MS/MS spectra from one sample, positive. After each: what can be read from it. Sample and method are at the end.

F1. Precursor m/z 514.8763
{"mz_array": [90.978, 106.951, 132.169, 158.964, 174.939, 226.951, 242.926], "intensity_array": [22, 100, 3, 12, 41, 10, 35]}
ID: Likely inorganic or metal-containing ion. Elutes at 51 s.

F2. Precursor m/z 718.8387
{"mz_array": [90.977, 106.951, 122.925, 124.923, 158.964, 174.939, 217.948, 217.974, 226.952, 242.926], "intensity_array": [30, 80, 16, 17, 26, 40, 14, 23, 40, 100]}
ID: Likely salt cluster ion: C10H10O20Na10K+. Elutes at 52 s.

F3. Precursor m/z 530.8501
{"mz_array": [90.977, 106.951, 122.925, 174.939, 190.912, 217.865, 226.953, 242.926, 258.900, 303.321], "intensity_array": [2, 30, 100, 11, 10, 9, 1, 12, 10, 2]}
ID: Likely inorganic or metal-containing ion. Elutes at 53 s.

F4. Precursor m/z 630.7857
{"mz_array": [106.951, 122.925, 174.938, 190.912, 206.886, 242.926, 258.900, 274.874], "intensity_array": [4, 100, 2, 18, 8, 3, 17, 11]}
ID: Likely inorganic or metal-containing ion. Elutes at 54 s.

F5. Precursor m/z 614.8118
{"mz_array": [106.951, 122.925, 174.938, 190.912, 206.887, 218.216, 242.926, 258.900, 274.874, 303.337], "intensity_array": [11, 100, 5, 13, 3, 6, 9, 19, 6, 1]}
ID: Likely inorganic or metal-containing ion. Elutes at 55 s.

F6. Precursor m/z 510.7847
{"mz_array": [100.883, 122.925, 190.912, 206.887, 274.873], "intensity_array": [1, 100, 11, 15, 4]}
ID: Likely inorganic or metal-containing ion. Elutes at 55 s.

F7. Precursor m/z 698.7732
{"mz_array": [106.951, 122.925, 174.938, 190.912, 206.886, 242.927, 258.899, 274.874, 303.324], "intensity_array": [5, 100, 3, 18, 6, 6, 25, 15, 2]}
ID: Likely inorganic or metal-containing ion. Elutes at 56 s.

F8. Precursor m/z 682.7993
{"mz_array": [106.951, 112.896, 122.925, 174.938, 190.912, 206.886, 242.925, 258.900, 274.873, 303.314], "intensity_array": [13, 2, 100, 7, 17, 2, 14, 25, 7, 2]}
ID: Likely inorganic or metal-containing ion. Elutes at 56 s.

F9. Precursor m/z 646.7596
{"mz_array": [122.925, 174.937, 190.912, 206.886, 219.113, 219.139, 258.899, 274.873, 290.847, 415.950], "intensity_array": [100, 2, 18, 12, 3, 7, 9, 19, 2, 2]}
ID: Likely inorganic or metal-containing ion. Elutes at 56 s.

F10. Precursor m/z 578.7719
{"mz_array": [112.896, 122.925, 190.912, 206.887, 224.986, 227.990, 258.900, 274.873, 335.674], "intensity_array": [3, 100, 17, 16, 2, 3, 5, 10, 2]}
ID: Likely inorganic or metal-containing ion. Elutes at 56 s.

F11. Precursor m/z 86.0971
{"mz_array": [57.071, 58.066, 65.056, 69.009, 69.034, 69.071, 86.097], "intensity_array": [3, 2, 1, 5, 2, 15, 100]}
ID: Precursor loses NH3 to 69.071, C2H4 to 58.066. Elutes at 60 s.

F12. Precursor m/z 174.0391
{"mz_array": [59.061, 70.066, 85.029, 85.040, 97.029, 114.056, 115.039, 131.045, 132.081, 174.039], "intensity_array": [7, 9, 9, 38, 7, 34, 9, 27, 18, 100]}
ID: Composition C5H5N5NaO+; not identified further. Another ion of the same compound would help confirm this. Elutes at 69 s.

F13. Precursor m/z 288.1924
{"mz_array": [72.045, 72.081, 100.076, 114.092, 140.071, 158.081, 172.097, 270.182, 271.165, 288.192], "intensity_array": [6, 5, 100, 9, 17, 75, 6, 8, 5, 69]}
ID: [M+H]+ of C13H25N3O4, probably N1-acetyl,N8-succinylspermidine, CC(=O)NCCCNCCCCNC(=O)CCC(=O)O. Elutes at 71 s.
Annotated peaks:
- 72.045 = C3H6NO+
- 72.081 = C4H10N+
- 100.076 = C5H10NO+ (*CCCNC(C)=O)
- 114.092 = C6H12NO+
- 140.071 = C7H10NO2+
- 158.081 = C7H12NO3+ (*CCCNC(=O)CCC(=O)O)
- 172.097 = C8H14NO3+ (*CCCCNC(=O)CCC(=O)O)
- 270.182 = C13H24N3O3+ loss of H2O
- 271.165 = C13H23N2O4+ loss of NH3
- 288.192 = C13H26N3O4+ (precursor)
Ranked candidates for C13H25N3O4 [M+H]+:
- N1-acetyl,N8-succinylspermidine, CC(=O)NCCCNCCCCNC(=O)CCC(=O)O 71%
- N1-succinyl,N8-acetylspermidine, CC(=O)NCCCCNCCCNC(=O)CCC(=O)O 6%
- other 23%

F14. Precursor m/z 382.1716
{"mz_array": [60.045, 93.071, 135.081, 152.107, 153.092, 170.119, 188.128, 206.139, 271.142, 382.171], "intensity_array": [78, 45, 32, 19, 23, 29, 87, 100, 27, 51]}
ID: Likely formula C15H27NO10 ([M+H]+, ion C15H28NO10+). Elutes at 73 s.
Annotated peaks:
- 60.045 = C2H6NO+
- 93.071 = C7H9+
- 135.081 = C9H11O+
- 152.107 = C9H14NO+
- 153.092 = C9H13O2+
- 170.119 = C9H16NO2+
- 188.128 = C9H18NO3+
- 206.139 = C9H20NO4+
- 271.142 = C13H21NO5+•
- 382.171 = C15H28NO10+ (precursor)

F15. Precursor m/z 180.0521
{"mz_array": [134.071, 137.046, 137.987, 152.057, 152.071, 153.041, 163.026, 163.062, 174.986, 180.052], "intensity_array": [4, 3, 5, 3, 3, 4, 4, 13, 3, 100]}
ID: Composition C6H6N5O2+; not identified further. Elutes at 74 s.

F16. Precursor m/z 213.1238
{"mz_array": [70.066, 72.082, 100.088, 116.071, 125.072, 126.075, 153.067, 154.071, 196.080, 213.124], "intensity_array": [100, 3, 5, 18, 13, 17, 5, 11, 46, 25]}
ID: Tentatively Pro-Pro, O=C(O)C1CCCN1C(=O)C1CCCN1 or a related isomer (C10H16N2O3, [M+H]+). Elutes at 74 s.
Annotated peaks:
- 70.066 = C4H8N+
- 116.071 = C5H10NO2+ loss of C5H7NO
- 125.072 = C6H9N2O+ loss of C4H8O2
- 153.067 = C7H9N2O2+ loss of C3H8O
- 213.124 = C10H17N2O3+ (precursor)
Ranked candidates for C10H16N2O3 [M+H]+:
- Pro-Pro, O=C(O)C1CCCN1C(=O)C1CCCN1 54%
- other 46%

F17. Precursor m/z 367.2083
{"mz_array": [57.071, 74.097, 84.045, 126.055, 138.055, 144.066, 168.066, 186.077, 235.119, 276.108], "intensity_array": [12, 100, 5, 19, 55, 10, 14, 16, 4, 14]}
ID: Best ion formula, uncertain: C15H31N2O8+. Elutes at 74 s.
Annotated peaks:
- 57.071 = C4H9+
- 74.097 = C4H12N+
- 84.045 = C4H6NO+
- 126.055 = C6H8NO2+
- 138.055 = C7H8NO2+
- 144.066 = C6H10NO3+
- 168.066 = C8H10NO3+
- 186.077 = C8H12NO4+
- 235.119 = C10H19O6+

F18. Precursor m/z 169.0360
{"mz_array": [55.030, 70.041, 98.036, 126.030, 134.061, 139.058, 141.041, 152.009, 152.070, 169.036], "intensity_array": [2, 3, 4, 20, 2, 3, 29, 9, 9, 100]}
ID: [M+H]+ of C5H4N4O3, probably Uric acid, O=c1[nH]c(=O)c2[nH]c(O)nc2[nH]1. Elutes at 75 s.
Annotated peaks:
- 55.030 = C2H3N2+
- 98.036 = C3H4N3O+ loss of C2HNO2
- 126.030 = C4H4N3O2+ loss of HNCO
- 141.041 = C4H5N4O2+ loss of CO
- 169.036 = C5H5N4O3+ (precursor)
Ranked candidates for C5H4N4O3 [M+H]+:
- Uric acid, O=c1[nH]c(=O)c2[nH]c(O)nc2[nH]1 87%
- 2,4-dihydro-1H-pyrazolo[4,3-d]pyrimidine-3,5,7-trione, O=c1[nH]c(=O)c2[nH][nH]c(=O)c2[nH]1 4%
- other 9%

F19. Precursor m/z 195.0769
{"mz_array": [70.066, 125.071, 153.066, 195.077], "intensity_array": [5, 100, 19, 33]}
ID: Tentatively O=C(O)CC1NC(=O)C2CCCN2C1=O or a related isomer (C9H12N2O4, [M+H-H2O]+). Elutes at 76 s.
Annotated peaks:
- 70.066 = C4H8N+
- 125.071 = C6H9N2O+ loss of C3H2O2
- 153.066 = C7H9N2O2+ loss of C2H2O
- 195.077 = C9H11N2O3+ (precursor)
Ranked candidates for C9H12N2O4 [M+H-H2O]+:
- O=C(O)CC1NC(=O)C2CCCN2C1=O 60%
- other 40%

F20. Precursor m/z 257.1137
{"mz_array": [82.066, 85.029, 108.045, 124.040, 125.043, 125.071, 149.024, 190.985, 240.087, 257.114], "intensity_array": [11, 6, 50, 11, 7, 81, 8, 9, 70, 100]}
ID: [M+H]+ of C11H16N2O5; best candidate, uncertain: 1-(beta-Ribofuranosyl)-1,4-dihydronicotinamide, NC(=O)C1=CN(C2OC(CO)C(O)C2O)C=CC1. Elutes at 79 s.
Annotated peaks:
- 82.066 = C5H8N+
- 85.029 = C4H5O2+
- 108.045 = C6H6NO+
- 124.040 = C6H6NO2+
- 125.071 = C6H9N2O+
- 149.024 = C8H5O3+
- 240.087 = C11H14NO5+ loss of NH3
- 257.114 = C11H17N2O5+ (precursor)
Ranked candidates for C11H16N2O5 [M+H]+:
- 1-(beta-Ribofuranosyl)-1,4-dihydronicotinamide, NC(=O)C1=CN(C2OC(CO)C(O)C2O)C=CC1 57%
- NC(=O)C1=CN(C2(O)COC(CO)C2O)C=CC1 3%
- other 40%

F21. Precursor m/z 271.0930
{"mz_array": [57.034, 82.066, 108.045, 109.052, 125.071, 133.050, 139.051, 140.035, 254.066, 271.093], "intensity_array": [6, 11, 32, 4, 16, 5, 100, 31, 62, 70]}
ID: [M+H]+ of C11H14N2O6; best candidate, uncertain: 1 Beta-ribofuranosylpyridin-4-one 3-carboxamide, NC(=O)c1cn(C2OC(CO)C(O)C2O)ccc1=O. Elutes at 80 s.
Annotated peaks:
- 57.034 = C3H5O+
- 82.066 = C5H8N+
- 108.045 = C6H6NO+
- 125.071 = C6H9N2O+
- 133.050 = C5H9O4+
- 139.051 = C6H7N2O2+
- 140.035 = C6H6NO3+
- 254.066 = C11H12NO6+ loss of NH3
- 271.093 = C11H15N2O6+ (precursor)
Ranked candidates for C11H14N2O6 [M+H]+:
- 1 Beta-ribofuranosylpyridin-4-one 3-carboxamide, NC(=O)c1cn(C2OC(CO)C(O)C2O)ccc1=O 50%
- other 50%

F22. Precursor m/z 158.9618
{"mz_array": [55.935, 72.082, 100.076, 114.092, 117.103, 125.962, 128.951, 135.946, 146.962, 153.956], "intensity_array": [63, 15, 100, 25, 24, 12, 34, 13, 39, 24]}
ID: Likely inorganic or metal-containing ion. This scan alone may not settle the call. Elutes at 81 s.

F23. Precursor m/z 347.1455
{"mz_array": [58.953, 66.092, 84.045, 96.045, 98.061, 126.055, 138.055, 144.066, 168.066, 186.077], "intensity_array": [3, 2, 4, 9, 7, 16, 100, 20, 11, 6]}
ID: [M+H-H2O]+ of C14H24N2O9; best candidate, uncertain: (NAM)-A, CC(=O)NC1C(O)OC(CO)C(O)C1OC(C)C(=O)NC(C)C(=O)O. Elutes at 85 s.
Annotated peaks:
- 84.045 = C4H6NO+
- 96.045 = C5H6NO+
- 98.061 = C5H8NO+
- 126.055 = C6H8NO2+
- 138.055 = C7H8NO2+
- 144.066 = C6H10NO3+
- 168.066 = C8H10NO3+
- 186.077 = C8H12NO4+
Ranked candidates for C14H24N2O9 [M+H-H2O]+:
- (NAM)-A, CC(=O)NC1C(O)OC(CO)C(O)C1OC(C)C(=O)NC(C)C(=O)O 51%
- other 49%

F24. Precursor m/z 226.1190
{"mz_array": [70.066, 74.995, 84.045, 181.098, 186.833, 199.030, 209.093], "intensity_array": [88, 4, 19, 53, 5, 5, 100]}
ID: Likely formula C10H15N3O3 ([M+H]+, ion C10H16N3O3+). Elutes at 87 s.
Annotated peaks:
- 70.066 = C4H8N+
- 84.045 = C4H6NO+
- 181.098 = C9H13N2O2+ loss of CH3NO
- 209.093 = C10H13N2O3+ loss of NH3
Ranked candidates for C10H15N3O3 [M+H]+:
- NC(=O)CCC1NC(=O)C2CCCN2C1=O (in silico) 20%
- NC(=O)C1CCC(=O)N2CCCC2C(=O)N1 4%
- NC(=O)C1CCCN1C(=O)C1CCC(=O)N1 3%
- other 73%

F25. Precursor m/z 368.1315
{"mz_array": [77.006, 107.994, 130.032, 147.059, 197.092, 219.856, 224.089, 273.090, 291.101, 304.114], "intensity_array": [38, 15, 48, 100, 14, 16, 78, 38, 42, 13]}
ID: Best ion formula, uncertain: C13H26N3O5S2+. Elutes at 87 s.
Annotated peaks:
- 77.006 = C2H5OS+
- 107.994 = C2H6NS2+
- 130.032 = C5H8NOS+
- 147.059 = C5H11N2OS+
- 197.092 = C9H13N2O3+
- 224.089 = C7H18N3OS2+
- 273.090 = C11H17N2O4S+ loss of C2H9NOS
- 291.101 = C11H19N2O5S+ loss of C2H7NS

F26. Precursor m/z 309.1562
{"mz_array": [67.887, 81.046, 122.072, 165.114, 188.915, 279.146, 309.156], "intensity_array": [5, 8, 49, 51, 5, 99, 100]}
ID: Best ion formula, uncertain: C14H21N4O4+. Elutes at 87 s.
Annotated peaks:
- 81.046 = C4H5N2+
- 122.072 = C6H8N3+
- 165.114 = C8H13N4+
- 279.146 = C13H19N4O3+ loss of CH2O
- 309.156 = C14H21N4O4+ (precursor)

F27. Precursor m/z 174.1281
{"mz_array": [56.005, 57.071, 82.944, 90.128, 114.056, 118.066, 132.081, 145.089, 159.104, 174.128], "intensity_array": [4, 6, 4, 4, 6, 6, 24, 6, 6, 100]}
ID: Likely 2,2,4-Trimethyl-1,2-dihydroquinoline, CC1=CC(C)(C)Nc2ccccc21 or a close isomer (C12H15N, [M+H]+). Elutes at 100 s.
Annotated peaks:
- 57.071 = C4H9+
- 118.066 = C8H8N+ loss of C4H8
- 132.081 = C9H10N+ loss of C3H6
- 145.089 = C10H11N+•
- 159.104 = C11H13N+•
- 174.128 = C12H16N+ (precursor)
Ranked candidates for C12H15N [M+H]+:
- 2,2,4-Trimethyl-1,2-dihydroquinoline, CC1=CC(C)(C)Nc2ccccc21 39%
- other 61%

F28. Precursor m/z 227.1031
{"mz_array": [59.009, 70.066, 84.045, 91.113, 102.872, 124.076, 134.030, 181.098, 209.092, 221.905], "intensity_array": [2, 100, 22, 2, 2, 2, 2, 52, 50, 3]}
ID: Tentatively Cyclo(Pro-Glu), O=C(O)CCC1NC(=O)C2CCCN2C1=O or a related isomer (C10H14N2O4, [M+H]+). Elutes at 103 s.
Annotated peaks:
- 70.066 = C4H8N+
- 84.045 = C4H6NO+
- 181.098 = C9H13N2O2+ loss of CH2O2
- 209.092 = C10H13N2O3+ loss of H2O
Ranked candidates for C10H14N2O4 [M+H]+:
- Cyclo(Pro-Glu), O=C(O)CCC1NC(=O)C2CCCN2C1=O 62%
- CC(C(=O)O)N1CC(=O)N2CCCC2C1=O 4%
- other 34%

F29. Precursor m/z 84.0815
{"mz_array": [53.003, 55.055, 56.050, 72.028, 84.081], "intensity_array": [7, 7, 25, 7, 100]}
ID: Best ion formula, uncertain: C5H10N+. Elutes at 104 s.
Annotated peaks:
- 55.055 = C4H7+ loss of CH3N
- 56.050 = C3H6N+ loss of C2H4
- 84.081 = C5H10N+ (precursor)
Ranked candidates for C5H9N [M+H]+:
- 2-methyl-1-azabicyclo[1.1.1]pentane, CC1C2CN1C2 11%
- 1,2,3,6-Tetrahydropyridine, C1=CCNCC1 7%
- 2-Methylbutyronitrile, CCC(C)C#N 5%
- other 77%

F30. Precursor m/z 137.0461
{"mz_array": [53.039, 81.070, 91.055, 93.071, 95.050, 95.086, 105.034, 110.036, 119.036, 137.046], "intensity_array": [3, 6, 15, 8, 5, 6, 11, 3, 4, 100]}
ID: Likely formula C5H4N4O ([M+H]+, ion C5H5N4O+). Elutes at 111 s.

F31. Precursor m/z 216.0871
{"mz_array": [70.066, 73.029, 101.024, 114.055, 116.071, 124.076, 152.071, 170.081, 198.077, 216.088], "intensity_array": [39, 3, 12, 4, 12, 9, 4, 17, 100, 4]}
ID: [M+H]+ of C9H13NO5, probably Succinyl-L-proline, O=C(O)CCC(=O)N1CCCC1C(=O)O. Elutes at 116 s.
Annotated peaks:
- 70.066 = C4H8N+ pyrrolinium (proline/pyrrolidine immonium)
- 101.024 = C4H5O3+ (*C(=O)CCC(=O)O)
- 116.071 = C5H10NO2+ (*N1CCCC1C(=O)O)
- 124.076 = C7H10NO+ loss of C2H4O4
- 170.081 = C8H12NO3+ loss of CH2O2
- 198.077 = C9H12NO4+ loss of H2O
- 216.088 = C9H14NO5+ (precursor)
Ranked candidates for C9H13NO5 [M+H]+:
- Succinyl-L-proline, O=C(O)CCC(=O)N1CCCC1C(=O)O 78%
- other 22%

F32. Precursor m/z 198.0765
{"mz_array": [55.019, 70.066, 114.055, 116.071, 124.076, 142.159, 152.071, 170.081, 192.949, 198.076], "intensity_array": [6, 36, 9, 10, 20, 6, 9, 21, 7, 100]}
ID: [M+H-H2O]+ of C9H13NO5, probably Succinyl-L-proline, O=C(O)CCC(=O)N1CCCC1C(=O)O. Elutes at 126 s.
Annotated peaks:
- 55.019 = C3H3O+
- 70.066 = C4H8N+ pyrrolinium (proline/pyrrolidine immonium)
- 114.055 = C5H8NO2+ (*N1CCCC1C(=O)O)
- 116.071 = C5H10NO2+ (*N1CCCC1C(=O)O)
- 124.076 = C7H10NO+ loss of C2H2O3
- 152.071 = C8H10NO2+ loss of CH2O2
- 170.081 = C8H12NO3+ loss of CO
- 198.076 = C9H12NO4+ (precursor)
Ranked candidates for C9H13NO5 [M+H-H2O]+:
- Succinyl-L-proline, O=C(O)CCC(=O)N1CCCC1C(=O)O 80%
- other 20%

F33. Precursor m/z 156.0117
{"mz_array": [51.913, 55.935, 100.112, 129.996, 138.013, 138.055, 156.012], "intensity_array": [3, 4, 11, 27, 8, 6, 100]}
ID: Best ion formula, uncertain: C6H6NO2S+. Elutes at 133 s.

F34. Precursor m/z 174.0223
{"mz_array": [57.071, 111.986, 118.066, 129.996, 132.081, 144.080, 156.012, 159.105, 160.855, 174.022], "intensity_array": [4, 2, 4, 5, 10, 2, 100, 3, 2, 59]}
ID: [M+H]+ of C6H7NO3S; best candidate, uncertain: 2-(1-hydroxyethyl)-1,3-thiazole-4-carboxylic acid, CC(O)c1nc(C(=O)O)cs1. Elutes at 135 s.
Annotated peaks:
- 129.996 = C4H4NO2S+ loss of C2H4O
- 156.012 = C6H6NO2S+ loss of H2O
- 174.022 = C6H8NO3S+ (precursor)
Ranked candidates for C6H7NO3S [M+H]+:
- 2-(1-hydroxyethyl)-1,3-thiazole-4-carboxylic acid, CC(O)c1nc(C(=O)O)cs1 70%
- other 30%

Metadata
Sample origin: Escherichia coli
Mass spectrometer: Q Exactive HF
Study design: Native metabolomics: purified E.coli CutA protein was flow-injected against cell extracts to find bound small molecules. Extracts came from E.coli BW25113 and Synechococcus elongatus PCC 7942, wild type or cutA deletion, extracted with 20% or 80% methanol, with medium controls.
Treatment: CutA protein flow injection
Extract: 80% methanol
Genotype: wild type
Dataset: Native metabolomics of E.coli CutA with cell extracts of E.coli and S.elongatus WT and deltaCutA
